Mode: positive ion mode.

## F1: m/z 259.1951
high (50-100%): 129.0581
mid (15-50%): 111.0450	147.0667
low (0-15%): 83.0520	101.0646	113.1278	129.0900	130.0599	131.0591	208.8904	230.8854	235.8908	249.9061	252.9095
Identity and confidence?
The ion is C14H27O4+. This scan alone may not settle the call. Much of the strong signal is not assigned to this ion. Retention 329 s.

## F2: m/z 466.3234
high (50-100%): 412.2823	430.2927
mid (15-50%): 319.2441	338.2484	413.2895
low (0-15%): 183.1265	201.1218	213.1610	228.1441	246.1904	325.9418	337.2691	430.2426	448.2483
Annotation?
[M+H]+ of C26H43NO6; a weak lead is glycocholic acid, CC(CCC(=O)NCC(=O)O)C1CCC2C3C(O)CC4CC(O)CCC4(C)C3CC(O)C12C or something close to it. (p = 0.61). Retention 254 s.
Peaks: 430.2927: C26H40NO4+ | 413.2895: C23H41O6+ | 338.2484: C23H32NO+ | 319.2441: C24H31+

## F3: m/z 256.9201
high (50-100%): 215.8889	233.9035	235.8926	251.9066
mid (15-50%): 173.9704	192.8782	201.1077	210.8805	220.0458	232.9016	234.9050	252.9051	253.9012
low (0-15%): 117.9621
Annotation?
Likely inorganic or metal-containing ion. This scan alone may not settle the call. (p = 0.66). Retention 331 s.

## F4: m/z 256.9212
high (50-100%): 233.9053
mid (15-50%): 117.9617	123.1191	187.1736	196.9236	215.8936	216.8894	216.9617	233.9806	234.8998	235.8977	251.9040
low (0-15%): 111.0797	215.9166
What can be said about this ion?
Formula: undetermined. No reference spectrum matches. Retention 337 s.

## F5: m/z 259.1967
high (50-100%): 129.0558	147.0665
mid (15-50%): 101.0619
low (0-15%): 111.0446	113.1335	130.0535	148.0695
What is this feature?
Fragments with one fitting formula: 113.1335 C8H17+. Formula: undetermined. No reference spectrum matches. Retention 326 s.

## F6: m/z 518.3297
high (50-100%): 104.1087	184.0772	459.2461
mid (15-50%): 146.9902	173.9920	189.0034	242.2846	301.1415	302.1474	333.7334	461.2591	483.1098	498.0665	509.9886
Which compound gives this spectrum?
The ion is C24H50NNaO7P+. This scan alone may not settle the call. (p = 0.94). Retention 364 s.
Peaks: 459.2461: C21H41NaO7P+ | 302.1474: C12H26NNaO4P+ | 301.1415: C11H26O7P+ | 242.2846: C16H36N+ | 184.0772: C12H10NO+ | 173.9920: C3H6NNaO4P+ | 104.1087: C5H14NO+

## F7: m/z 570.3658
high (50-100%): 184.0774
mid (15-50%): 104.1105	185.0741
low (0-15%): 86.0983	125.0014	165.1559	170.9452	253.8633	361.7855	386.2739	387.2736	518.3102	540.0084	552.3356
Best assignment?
Ion C30H53NO7P+, likely [M+H]+ of C30H52NO7P; structure open. This scan alone may not settle the call. (p = 0.84). Retention 355 s.
Peaks: 518.3102: C29H45NO5P+ | 386.2739: C24H36NO3+ | 184.0774: C12H10NO+ | 125.0014: C2H6O4P+ | 86.0983: C5H12N+

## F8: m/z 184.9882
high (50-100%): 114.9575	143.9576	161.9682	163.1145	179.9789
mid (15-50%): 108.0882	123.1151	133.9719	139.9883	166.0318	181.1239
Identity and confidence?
Likely inorganic or metal-containing ion. This scan alone may not settle the call. (p = 0.71). Retention 236 s.

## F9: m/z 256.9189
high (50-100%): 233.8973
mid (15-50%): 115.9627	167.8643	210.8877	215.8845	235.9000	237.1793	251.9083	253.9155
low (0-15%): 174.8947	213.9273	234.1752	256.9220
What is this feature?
Likely inorganic or metal-containing ion. This scan alone may not settle the call. (p = 0.66). Retention 339 s.

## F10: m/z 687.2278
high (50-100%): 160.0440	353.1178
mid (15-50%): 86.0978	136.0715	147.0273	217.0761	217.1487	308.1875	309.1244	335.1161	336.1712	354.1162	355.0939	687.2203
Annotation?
Fragments with one fitting formula: 86.0978 C5H12N+. Formula: undetermined. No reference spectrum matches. Retention 264 s.

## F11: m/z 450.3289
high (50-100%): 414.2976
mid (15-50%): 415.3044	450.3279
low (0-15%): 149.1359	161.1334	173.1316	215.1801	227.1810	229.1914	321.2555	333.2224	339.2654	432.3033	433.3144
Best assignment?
[M+H]+ of C26H43NO5; a weak lead is glycodeoxycholic acid, CC(CCC(=O)NCC(=O)O)C1CCC2C3CCC4CC(O)CCC4(C)C3CC(O)C12C or something close to it. (p = 0.70). Retention 290 s.
Peaks: 450.3279: precursor | 414.2976: C26H40NO3+ | 333.2224: C24H29O+ | 321.2555: C24H33+ | 227.1810: C17H23+ | 215.1801: C16H23+ | 173.1316: C13H17+ | 161.1334: C12H17+
Chance of each structure for C26H43NO5 [M+H]+: glycodeoxycholic acid, CC(CCC(=O)NCC(=O)O)C1CCC2C3CCC4CC(O)CCC4(C)C3CC(O)C12C: 0.38 | not listed: 0.62

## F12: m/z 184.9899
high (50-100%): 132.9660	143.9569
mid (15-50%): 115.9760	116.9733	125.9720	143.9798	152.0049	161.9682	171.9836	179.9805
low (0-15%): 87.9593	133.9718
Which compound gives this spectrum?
Likely inorganic or metal-containing ion. This scan alone may not settle the call. (p = 0.71). Retention 303 s.

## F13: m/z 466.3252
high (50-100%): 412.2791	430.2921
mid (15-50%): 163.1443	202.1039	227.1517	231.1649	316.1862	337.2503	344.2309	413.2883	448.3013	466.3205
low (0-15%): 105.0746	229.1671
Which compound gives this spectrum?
Ion C26H44NO6+, likely [M+H]+ of C26H43NO6; structure open. This scan alone may not settle the call. (p = 0.79). Retention 256 s.
Peaks: 466.3205: precursor | 430.2921: C26H40NO4+ | 413.2883: C23H41O6+ | 337.2503: C24H33O+

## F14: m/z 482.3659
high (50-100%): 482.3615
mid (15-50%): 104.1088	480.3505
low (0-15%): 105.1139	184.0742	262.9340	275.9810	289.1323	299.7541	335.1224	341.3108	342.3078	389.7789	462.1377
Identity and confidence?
The ion is C24H53NO6P+. This scan alone may not settle the call. Retention 378 s.

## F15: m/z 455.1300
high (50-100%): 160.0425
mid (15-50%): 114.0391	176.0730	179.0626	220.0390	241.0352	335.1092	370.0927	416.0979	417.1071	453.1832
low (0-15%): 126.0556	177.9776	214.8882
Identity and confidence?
[M+H]+ of C23H22N2O6S; a weak lead is Carfecillin, CC1(C)SC2C(NC(=O)C(C(=O)Oc3ccccc3)c3ccccc3)C(=O)N2C1C(=O)O or something close to it. (p = 0.67). Retention 291 s.
Peaks: 241.0352: C14H9O2S+ | 160.0425: C6H10NO2S+ | 126.0556: C6H8NO2+ | 114.0391: C5H8NS+
Chance of each structure for C23H22N2O6S [M+H]+: Carfecillin, CC1(C)SC2C(NC(=O)C(C(=O)Oc3ccccc3)c3ccccc3)C(=O)N2C1C(=O)O: 0.67 | not listed: 0.33

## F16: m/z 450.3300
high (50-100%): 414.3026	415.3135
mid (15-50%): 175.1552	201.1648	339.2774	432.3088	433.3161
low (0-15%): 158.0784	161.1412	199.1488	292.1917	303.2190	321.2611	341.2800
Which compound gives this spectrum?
Ion C26H44NO5+, likely [M+H]+ of C26H43NO5; structure open. This scan alone may not settle the call. (p = 0.84). Retention 286 s.
Peaks: 432.3088: C26H42NO4+ | 414.3026: C26H40NO3+ | 321.2611: C24H33+ | 303.2190: C16H31O5+ | 292.1917: C17H26NO3+ | 201.1648: C15H21+ | 199.1488: C15H19+
Chance of each structure for C26H43NO5 [M+H]+: glycodeoxycholic acid, CC(CCC(=O)NCC(=O)O)C1CCC2C3CCC4CC(O)CCC4(C)C3CC(O)C12C: 0.30 | Glycohyodeoxycholic acid, CC(CCC(=O)NCC(=O)O)C1CCC2C3CC(O)C4CC(O)CCC4(C)C3CCC12C: 0.04 | not listed: 0.66

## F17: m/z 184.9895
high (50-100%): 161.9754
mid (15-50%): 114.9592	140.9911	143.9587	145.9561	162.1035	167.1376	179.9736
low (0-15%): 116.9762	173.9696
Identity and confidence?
Likely inorganic or metal-containing ion. This scan alone may not settle the call. (p = 0.76). Retention 307 s.

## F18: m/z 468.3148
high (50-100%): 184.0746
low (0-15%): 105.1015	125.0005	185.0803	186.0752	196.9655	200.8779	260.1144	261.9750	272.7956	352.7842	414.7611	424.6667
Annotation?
Ion formula probably C22H47NO7P+. This scan alone may not settle the call. (p = 0.90). Retention 316 s.
Peaks: 186.0752: C8H12NO4+ | 125.0005: C2H6O4P+

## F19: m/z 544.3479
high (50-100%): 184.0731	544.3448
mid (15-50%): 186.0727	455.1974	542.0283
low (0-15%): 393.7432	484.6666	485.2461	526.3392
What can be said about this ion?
Ion C28H51NO7P+, likely [M+H]+ of C28H50NO7P; structure open. (p = 0.73). Retention 342 s.
Peaks: 544.3448: precursor | 184.0731: C5H15NO4P+

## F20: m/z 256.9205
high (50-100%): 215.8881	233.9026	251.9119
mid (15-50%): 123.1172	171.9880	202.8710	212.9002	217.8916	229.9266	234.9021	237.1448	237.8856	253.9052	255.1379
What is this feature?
Likely inorganic or metal-containing ion. This scan alone may not settle the call. (p = 0.54). Retention 330 s.

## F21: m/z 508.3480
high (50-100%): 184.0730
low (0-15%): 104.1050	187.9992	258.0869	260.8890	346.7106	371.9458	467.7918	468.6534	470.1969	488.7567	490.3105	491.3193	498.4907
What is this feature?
Tentatively the lipid LPC 17:1 (C25H50NO7P, [M+H]+). This scan alone may not settle the call. (p = 0.68). Retention 353 s.
Peaks: 491.3193: C25H48O7P+ | 184.0730: C5H15NO4P+

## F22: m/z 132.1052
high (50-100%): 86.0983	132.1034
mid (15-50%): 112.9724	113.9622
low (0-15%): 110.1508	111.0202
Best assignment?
Precursor loses CH2O2 to 86.0983. Fragments with one fitting formula: 86.0983 C5H12N+. Formula: undetermined. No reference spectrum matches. Retention 343 s.

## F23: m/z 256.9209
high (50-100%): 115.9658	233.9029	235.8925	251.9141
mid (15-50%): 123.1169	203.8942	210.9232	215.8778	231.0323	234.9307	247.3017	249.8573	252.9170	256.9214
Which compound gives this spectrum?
Likely inorganic or metal-containing ion. This scan alone may not settle the call. (p = 0.53). Retention 334 s.

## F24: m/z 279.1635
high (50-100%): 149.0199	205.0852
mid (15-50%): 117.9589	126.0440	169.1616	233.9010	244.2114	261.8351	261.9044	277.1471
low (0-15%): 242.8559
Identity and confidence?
The ion is C16H23O4+. This scan alone may not settle the call. Much of the strong signal is not assigned to this ion. Retention 366 s.

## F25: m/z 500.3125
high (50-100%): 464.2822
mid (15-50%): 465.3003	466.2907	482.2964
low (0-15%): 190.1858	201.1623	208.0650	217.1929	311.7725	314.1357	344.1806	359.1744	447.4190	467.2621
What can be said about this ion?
Ion formula probably C26H46NO6S+. (p = 0.84). Retention 302 s.
Peaks: 482.2964: C26H44NO5S+ | 464.2822: C26H42NO4S+ | 208.0650: C7H14NO4S+
Chance of each structure for C26H45NO6S [M+H]+: Taurodeoxycholic acid, CC(CCC(=O)NCCS(=O)(=O)O)C1CCC2C3CCC4CC(O)CCC4(C)C3CC(O)C12C: 0.19 | Taurochenodeoxycholic acid, CC(CCC(=O)NCCS(=O)(=O)O)C1CCC2C3C(O)CC4CC(O)CCC4(C)C3CCC12C: 0.04 | not listed: 0.77

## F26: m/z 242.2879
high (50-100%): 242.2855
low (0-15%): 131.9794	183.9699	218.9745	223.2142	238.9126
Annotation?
Ion formula probably C16H36N+. This scan alone may not settle the call. Retention 333 s.

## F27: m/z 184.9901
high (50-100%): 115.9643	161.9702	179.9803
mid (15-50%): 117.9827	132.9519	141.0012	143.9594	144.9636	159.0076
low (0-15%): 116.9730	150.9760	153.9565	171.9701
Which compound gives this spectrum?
Likely inorganic or metal-containing ion. This scan alone may not settle the call. (p = 0.69). Retention 312 s.

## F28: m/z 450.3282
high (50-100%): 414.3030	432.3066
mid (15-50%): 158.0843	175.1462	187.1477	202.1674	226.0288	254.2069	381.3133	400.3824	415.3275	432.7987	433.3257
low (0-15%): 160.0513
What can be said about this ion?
[M+H]+ of C26H43NO5; a weak lead is Glycohyodeoxycholic acid, CC(CCC(=O)NCC(=O)O)C1CCC2C3CC(O)C4CC(O)CCC4(C)C3CCC12C or something close to it. Retention 287 s.

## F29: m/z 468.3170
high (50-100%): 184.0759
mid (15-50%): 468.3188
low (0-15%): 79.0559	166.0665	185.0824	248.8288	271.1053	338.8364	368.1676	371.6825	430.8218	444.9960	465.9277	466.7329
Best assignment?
Ion formula probably C22H47NO7P+. Likely class: Glycerophospholipids. This scan alone may not settle the call. (p = 0.89). Retention 317 s.
Peaks: 185.0824: C9H13O4+ | 166.0665: C12H8N+ | 79.0559: C6H7+

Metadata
Sample origin: Homo sapiens
Mass spectrometer: maXis
Preparation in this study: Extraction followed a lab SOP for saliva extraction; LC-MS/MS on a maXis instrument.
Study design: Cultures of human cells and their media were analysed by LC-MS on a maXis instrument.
Material: cell culture
Method: maXis
Title: Human cell cultures
Repository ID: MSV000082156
